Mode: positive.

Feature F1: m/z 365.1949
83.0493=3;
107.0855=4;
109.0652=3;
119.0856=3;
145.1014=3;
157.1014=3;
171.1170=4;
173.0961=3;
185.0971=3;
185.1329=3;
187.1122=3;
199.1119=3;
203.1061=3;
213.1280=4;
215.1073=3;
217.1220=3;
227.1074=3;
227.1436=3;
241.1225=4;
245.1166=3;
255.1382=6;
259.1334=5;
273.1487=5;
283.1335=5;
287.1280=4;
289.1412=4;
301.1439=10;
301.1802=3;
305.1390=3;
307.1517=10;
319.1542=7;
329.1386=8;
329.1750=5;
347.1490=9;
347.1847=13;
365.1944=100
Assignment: Tentative composition C20H29O6+. This scan alone may not settle the call. (p = 0.73). RT = 5.7 min.
Peaks: 83.0493 C5H7O+; 107.0855 C8H11+; 109.0652 C7H9O+; 119.0856 C9H11+; 145.1014 C11H13+; 157.1014 C12H13+; 171.1170 C13H15+; 173.0961 C12H13O+; 185.0971 C13H13O+; 185.1329 C14H17+; 187.1122 C13H15O+; 199.1119 C14H15O+; 203.1061 C13H15O2+; 213.1280 C15H17O+; 215.1073 C14H15O2+; 217.1220 C14H17O2+; 227.1436 C16H19O+; 245.1166 C15H17O3+; 255.1382 C17H19O2+; 259.1334 C16H19O3+; 273.1487 C17H21O3+ (C3H8O3 lost); 283.1335 C18H19O3+ (C2H10O3 lost); 287.1280 C17H19O4+ (C3H10O2 lost); 301.1439 C18H21O4+ (C2H8O2 lost); 301.1802 C19H25O3+ (CH2O2 + H2O lost); 305.1390 C17H21O5+ (C3H8O lost); 319.1542 C18H23O5+ (C2H6O lost); 329.1750 C20H25O4+ (2 H2O lost); 365.1944 precursor

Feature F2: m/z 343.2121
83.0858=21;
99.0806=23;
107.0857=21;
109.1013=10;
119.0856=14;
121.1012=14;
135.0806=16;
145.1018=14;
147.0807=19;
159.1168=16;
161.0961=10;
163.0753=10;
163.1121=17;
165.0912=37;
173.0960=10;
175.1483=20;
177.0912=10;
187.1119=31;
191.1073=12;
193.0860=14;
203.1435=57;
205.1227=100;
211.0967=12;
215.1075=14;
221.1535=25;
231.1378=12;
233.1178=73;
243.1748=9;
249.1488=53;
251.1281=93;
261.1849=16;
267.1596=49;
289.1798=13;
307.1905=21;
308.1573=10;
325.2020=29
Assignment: Tentative composition C18H31O6+. (p = 0.81). RT = 5.7 min.
Peaks: 83.0858 C6H11+; 99.0806 C6H11O+; 107.0857 C8H11+; 109.1013 C8H13+; 119.0856 C9H11+; 121.1012 C9H13+; 135.0806 C9H11O+; 145.1018 C11H13+; 147.0807 C10H11O+; 159.1168 C12H15+; 161.0961 C11H13O+; 163.0753 C10H11O2+; 163.1121 C11H15O+; 165.0912 C10H13O2+; 173.0960 C12H13O+; 175.1483 C13H19+; 177.0912 C11H13O2+; 187.1119 C13H15O+; 211.0967 C11H15O4+; 221.1535 C14H21O2+; 231.1378 C15H19O2+; 243.1748 C17H23O+; 249.1488 C15H21O3+ (C3H10O3 lost); 261.1849 C17H25O2+ (CH6O4 lost); 267.1596 C15H23O4+ (C3H8O2 lost); 289.1798 C18H25O3+ (3 H2O lost); 307.1905 C18H27O4+ (2 H2O lost); 325.2020 C18H29O5+ (H2O lost)

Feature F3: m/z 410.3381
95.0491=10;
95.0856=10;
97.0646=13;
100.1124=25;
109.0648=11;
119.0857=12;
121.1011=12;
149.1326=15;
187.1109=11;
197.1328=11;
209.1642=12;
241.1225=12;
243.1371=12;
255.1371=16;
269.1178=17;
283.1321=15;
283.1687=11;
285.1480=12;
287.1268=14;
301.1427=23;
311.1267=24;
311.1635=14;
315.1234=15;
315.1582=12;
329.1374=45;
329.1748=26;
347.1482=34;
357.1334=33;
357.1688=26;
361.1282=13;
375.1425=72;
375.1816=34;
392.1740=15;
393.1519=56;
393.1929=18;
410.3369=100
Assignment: Tentative composition C23H44N3O3+. This scan alone may not settle the call. Much of the strong signal is not assigned to this ion. RT = 5.7 min

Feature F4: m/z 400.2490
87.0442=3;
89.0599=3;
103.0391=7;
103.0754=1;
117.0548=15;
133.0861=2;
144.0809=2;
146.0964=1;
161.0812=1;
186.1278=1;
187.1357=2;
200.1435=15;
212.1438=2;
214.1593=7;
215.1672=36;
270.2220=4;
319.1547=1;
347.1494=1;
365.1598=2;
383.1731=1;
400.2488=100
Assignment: Tentative composition C24H34NO4+. (p = 0.77). RT = 5.7 min.
Peaks: 87.0442 C4H7O2+; 103.0391 C4H7O3+; 117.0548 C5H9O3+; 144.0809 C10H10N+; 200.1435 C14H18N+; 212.1438 C15H18N+; 214.1593 C15H20N+; 215.1672 C15H21N+•; 270.2220 C19H28N+; 400.2488 precursor

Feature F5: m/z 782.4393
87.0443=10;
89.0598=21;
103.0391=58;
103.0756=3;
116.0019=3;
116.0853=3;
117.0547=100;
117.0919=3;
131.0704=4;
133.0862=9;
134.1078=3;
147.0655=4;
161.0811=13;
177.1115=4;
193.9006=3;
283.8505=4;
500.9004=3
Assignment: [M+NH4]+ of C33H64O19; best candidate, uncertain: COC(=O)COCCOCCOCCOCCOCCOCCOCCOCCOCCOCCOCCOCCOCCOCCOCC(=O)O. Likely class: Carboxylic acids and derivatives. (p = 0.66). RT = 5.7 min.
Possible structures for C33H64O19 [M+NH4]+ (probability): COC(=O)COCCOCCOCCOCCOCCOCCOCCOCCOCCOCCOCCOCCOCCOCCOCC(=O)O: 0.66; other: 0.34
Peaks: 87.0443 C4H7O2+; 89.0598 C4H9O2+; 103.0391 C4H7O3+; 117.0547 C5H9O3+; 131.0704 C6H11O3+; 133.0862 C6H13O3+; 161.0811 C7H13O4+; 177.1115 C8H17O4+

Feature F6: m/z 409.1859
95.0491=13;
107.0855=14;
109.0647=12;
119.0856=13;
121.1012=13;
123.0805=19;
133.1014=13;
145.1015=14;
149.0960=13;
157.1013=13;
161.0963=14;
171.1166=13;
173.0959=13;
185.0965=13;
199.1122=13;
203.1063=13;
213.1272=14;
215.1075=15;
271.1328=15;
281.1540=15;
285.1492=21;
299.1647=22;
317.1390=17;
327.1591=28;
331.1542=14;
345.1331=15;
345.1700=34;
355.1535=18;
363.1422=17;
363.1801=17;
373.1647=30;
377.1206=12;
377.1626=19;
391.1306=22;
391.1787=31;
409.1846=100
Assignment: Ion C21H29O8+, likely [M+H]+ of C21H28O8; structure open. (p = 0.90). RT = 5.8 min.
Peaks: 95.0491 C6H7O+; 107.0855 C8H11+; 109.0647 C7H9O+; 119.0856 C9H11+; 121.1012 C9H13+; 133.1014 C10H13+; 145.1015 C11H13+; 149.0960 C10H13O+; 157.1013 C12H13+; 161.0963 C11H13O+; 171.1166 C13H15+; 173.0959 C12H13O+; 185.0965 C13H13O+; 199.1122 C14H15O+; 203.1063 C13H15O2+; 213.1272 C15H17O+; 215.1075 C14H15O2+; 271.1328 C17H19O3+; 281.1540 C19H21O2+; 285.1492 C18H21O3+; 299.1647 C19H23O3+; 317.1390 C18H21O5+ (C3H8O3 lost); 327.1591 C20H23O4+ (CH6O4 lost); 331.1542 C19H23O5+ (C2H6O3 lost); 345.1331 C19H21O6+ (C2H8O2 lost); 345.1700 C20H25O5+ (CH2O2 + H2O lost); 355.1535 C21H23O5+ (3 H2O lost); 363.1801 C20H27O6+ (CH2O2 lost); 373.1647 C21H25O6+ (2 H2O lost); 409.1846 precursor

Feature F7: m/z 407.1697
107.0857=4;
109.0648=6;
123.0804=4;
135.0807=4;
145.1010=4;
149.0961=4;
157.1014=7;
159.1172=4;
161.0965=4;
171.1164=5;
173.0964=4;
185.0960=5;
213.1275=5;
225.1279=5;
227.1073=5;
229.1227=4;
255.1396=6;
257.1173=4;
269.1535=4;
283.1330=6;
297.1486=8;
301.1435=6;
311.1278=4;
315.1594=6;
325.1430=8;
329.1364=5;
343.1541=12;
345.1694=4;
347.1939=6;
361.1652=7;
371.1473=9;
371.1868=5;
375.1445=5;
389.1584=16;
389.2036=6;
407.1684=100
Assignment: Ion C21H27O8+, likely [M+H]+ of C21H26O8; structure open. (p = 0.82). RT = 5.8 min.
Peaks: 107.0857 C8H11+; 109.0648 C7H9O+; 135.0807 C9H11O+; 145.1010 C11H13+; 149.0961 C10H13O+; 157.1014 C12H13+; 159.1172 C12H15+; 161.0965 C11H13O+; 171.1164 C13H15+; 173.0964 C12H13O+; 185.0960 C13H13O+; 213.1275 C15H17O+; 225.1279 C16H17O+; 227.1073 C15H15O2+; 229.1227 C15H17O2+; 257.1173 C16H17O3+; 269.1535 C18H21O2+; 283.1330 C18H19O3+; 297.1486 C19H21O3+; 301.1435 C18H21O4+; 311.1278 C19H19O4+ (C2H8O4 lost); 315.1594 C19H23O4+ (C2H4O4 lost); 325.1430 C20H21O4+ (CH6O4 lost); 343.1541 C20H23O5+ (CH2O2 + H2O lost); 345.1694 C20H25O5+ (CH2O3 lost); 361.1652 C20H25O6+ (CH2O2 lost); 375.1445 C20H23O7+ (CH4O lost); 407.1684 precursor

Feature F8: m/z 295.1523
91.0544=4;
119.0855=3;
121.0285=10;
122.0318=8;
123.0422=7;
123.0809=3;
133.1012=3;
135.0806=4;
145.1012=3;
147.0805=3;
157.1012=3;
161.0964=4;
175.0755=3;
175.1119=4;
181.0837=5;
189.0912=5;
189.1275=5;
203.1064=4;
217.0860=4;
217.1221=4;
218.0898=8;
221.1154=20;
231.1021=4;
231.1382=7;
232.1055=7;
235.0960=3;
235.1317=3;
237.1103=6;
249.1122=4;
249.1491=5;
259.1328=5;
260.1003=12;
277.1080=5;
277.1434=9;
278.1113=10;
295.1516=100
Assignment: Ion C14H24NaO5+, likely [M+Na]+ of C14H24O5; structure open. This scan alone may not settle the call. (p = 0.71). RT = 5.8 min.
Peaks: 91.0544 C7H7+; 119.0855 C9H11+; 121.0285 C7H5O2+; 123.0422 C5H8NaO2+; 133.1012 C10H13+; 135.0806 C9H11O+; 145.1012 C11H13+; 147.0805 C10H11O+; 157.1012 C12H13+; 161.0964 C11H13O+; 175.0755 C11H11O2+; 175.1119 C12H15O+; 181.0837 C8H14NaO3+; 189.0912 C12H13O2+; 189.1275 C13H17O+; 203.1064 C13H15O2+ (CH9NaO3 lost); 217.1221 C14H17O2+ (H7NaO3 lost); 221.1154 C11H18NaO3+ (C3H6O2 lost); 235.1317 C12H20NaO3+ (C2H4O2 lost); 237.1103 C11H18NaO4+ (C3H6O lost); 295.1516 precursor

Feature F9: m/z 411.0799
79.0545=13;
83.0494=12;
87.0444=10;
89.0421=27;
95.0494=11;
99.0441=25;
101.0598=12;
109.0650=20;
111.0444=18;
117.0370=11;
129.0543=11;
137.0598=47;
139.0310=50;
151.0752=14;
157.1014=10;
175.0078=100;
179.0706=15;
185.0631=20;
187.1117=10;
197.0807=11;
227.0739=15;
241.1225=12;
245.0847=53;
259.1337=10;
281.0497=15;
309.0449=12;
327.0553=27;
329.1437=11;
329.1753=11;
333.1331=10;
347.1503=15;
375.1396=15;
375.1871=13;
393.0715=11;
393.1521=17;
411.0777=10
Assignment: Small ions: 157.1014 C12H13+, 137.0598 C8H9O2+, 129.0543 C6H9O3+, 111.0444 C6H7O2+, 109.0650 C7H9O+, 101.0598 C5H9O2+, 99.0441 C5H7O2+, 95.0494 C6H7O+, 87.0444 C4H7O2+, 83.0494 C5H7O+, 79.0545 C6H7+. RT = 5.8 min

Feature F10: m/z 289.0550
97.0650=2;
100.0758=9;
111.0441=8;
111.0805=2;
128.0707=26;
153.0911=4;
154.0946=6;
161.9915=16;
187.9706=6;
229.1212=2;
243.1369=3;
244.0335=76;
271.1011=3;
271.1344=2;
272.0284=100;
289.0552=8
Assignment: Tentative composition C11H18BrN2O2+. (p = 0.63). RT = 5.9 min.
Peaks: 100.0758 C5H10NO+; 111.0441 C6H7O2+; 128.0707 C6H10NO2+; 161.9915 C5H9BrN+; 187.9706 C6H7BrNO+; 244.0335 C10H15BrNO+ (CH3NO lost); 272.0284 C11H15BrNO2+ (NH3 lost); 289.0552 precursor

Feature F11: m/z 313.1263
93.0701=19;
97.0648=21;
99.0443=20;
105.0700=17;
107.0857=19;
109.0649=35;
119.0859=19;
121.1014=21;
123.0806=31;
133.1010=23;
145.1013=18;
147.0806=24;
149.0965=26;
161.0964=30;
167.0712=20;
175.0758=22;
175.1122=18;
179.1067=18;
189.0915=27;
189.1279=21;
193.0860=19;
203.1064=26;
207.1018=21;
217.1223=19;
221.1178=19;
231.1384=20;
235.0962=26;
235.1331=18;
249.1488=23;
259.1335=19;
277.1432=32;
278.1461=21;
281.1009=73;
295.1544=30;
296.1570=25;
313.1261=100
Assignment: Mass differences fit CH4O to 281.1009. Small ions: 149.0965 C10H13O+, 145.1013 C11H13+, 133.1010 C10H13+, 121.1014 C9H13+, 119.0859 C9H11+, 109.0649 C7H9O+, 107.0857 C8H11+, 105.0700 C8H9+, 99.0443 C5H7O2+, 97.0648 C6H9O+, 93.0701 C7H9+. RT = 5.9 min

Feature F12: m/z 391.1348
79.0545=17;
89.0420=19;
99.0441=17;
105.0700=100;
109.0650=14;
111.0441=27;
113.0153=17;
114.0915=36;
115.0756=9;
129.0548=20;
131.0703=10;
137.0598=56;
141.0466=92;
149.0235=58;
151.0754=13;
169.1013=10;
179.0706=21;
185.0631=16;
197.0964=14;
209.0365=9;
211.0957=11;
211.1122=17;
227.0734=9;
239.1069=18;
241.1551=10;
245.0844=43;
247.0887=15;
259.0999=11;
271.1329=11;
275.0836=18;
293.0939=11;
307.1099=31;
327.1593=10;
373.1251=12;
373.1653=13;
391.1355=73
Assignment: Mass differences fit H2O to 373.1251. Small ions: 169.1013 C13H13+, 151.0754 C9H11O2+, 137.0598 C8H9O2+, 131.0703 C6H11O3+, 129.0548 C6H9O3+, 115.0756 C6H11O2+, 114.0915 C6H12NO+, 111.0441 C6H7O2+, 109.0650 C7H9O+, 105.0700 C8H9+, 99.0441 C5H7O2+, 79.0545 C6H7+. RT = 5.9 min

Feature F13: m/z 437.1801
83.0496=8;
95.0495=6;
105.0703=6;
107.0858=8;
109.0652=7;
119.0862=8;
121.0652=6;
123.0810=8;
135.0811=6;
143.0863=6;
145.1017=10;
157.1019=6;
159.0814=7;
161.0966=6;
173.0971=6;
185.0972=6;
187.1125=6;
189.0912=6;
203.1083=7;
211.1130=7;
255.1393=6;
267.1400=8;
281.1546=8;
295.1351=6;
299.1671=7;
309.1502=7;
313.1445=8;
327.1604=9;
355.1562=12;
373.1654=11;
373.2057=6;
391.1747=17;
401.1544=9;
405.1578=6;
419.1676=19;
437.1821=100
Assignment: Ion C22H29O9+, likely [M+H]+ of C22H28O9; structure open. (p = 0.84). RT = 5.9 min.
Peaks: 83.0496 C5H7O+; 95.0495 C6H7O+; 105.0703 C8H9+; 107.0858 C8H11+; 109.0652 C7H9O+; 119.0862 C9H11+; 121.0652 C8H9O+; 135.0811 C9H11O+; 143.0863 C11H11+; 145.1017 C11H13+; 157.1019 C12H13+; 159.0814 C11H11O+; 161.0966 C11H13O+; 173.0971 C12H13O+; 185.0972 C13H13O+; 187.1125 C13H15O+; 189.0912 C12H13O2+; 281.1546 C19H21O2+; 313.1445 C19H21O4+; 327.1604 C20H23O4+; 373.1654 C21H25O6+ (CH2O2 + H2O lost); 391.1747 C21H27O7+ (CH2O2 lost); 437.1821 precursor

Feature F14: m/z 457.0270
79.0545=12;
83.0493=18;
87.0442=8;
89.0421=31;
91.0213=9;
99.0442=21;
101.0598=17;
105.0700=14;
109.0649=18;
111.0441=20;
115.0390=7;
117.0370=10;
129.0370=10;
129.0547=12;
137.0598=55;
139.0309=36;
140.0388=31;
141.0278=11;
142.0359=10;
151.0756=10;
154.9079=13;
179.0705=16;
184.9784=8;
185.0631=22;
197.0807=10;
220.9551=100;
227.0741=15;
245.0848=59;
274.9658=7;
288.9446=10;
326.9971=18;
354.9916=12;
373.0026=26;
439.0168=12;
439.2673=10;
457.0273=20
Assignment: Mass differences fit H2O to 439.0168. Small ions: 151.0756 C9H11O2+, 137.0598 C8H9O2+, 129.0547 C6H9O3+, 115.0390 C5H7O3+, 111.0441 C6H7O2+, 109.0649 C7H9O+, 105.0700 C8H9+, 101.0598 C5H9O2+, 99.0442 C5H7O2+, 87.0442 C4H7O2+, 83.0493 C5H7O+, 79.0545 C6H7+. RT = 6.0 min

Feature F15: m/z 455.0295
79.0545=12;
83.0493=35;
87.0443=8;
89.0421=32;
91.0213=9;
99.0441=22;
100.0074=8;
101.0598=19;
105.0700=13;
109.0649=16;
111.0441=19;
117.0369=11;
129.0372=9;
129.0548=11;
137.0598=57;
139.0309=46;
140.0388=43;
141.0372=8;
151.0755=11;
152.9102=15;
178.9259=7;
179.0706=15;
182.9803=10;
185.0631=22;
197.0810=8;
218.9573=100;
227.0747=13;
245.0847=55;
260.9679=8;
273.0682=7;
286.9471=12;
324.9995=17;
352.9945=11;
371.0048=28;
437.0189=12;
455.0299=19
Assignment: Mass differences fit H2O to 437.0189. Small ions: 151.0755 C9H11O2+, 137.0598 C8H9O2+, 129.0548 C6H9O3+, 111.0441 C6H7O2+, 109.0649 C7H9O+, 105.0700 C8H9+, 101.0598 C5H9O2+, 99.0441 C5H7O2+, 87.0443 C4H7O2+, 83.0493 C5H7O+, 79.0545 C6H7+. RT = 6.0 min

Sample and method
Source given for the study: environmental samples
MS platform: Q Exactive
This injection: setting: dark incubation experiment; material: seawater dissolved organic matter extract; extract: PPL solid-phase extraction, methanol eluate
Data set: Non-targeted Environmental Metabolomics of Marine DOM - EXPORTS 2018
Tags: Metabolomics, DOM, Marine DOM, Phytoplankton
